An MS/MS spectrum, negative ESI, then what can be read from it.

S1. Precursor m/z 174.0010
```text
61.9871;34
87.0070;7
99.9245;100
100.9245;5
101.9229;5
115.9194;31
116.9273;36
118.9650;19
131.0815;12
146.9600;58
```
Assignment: Likely inorganic or metal-containing ion. The spectrum may be mixed. Eluted at 2.0 min. CE 40.

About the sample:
Organism: Edwardsiella tarda
Mass spectrometer: Agilent 6470A
Treatment: control (no arginine)
Material: Bacterial cells
Time: 5 h
Medium: M9 minimal medium
Strain: ATCC 15947
Sample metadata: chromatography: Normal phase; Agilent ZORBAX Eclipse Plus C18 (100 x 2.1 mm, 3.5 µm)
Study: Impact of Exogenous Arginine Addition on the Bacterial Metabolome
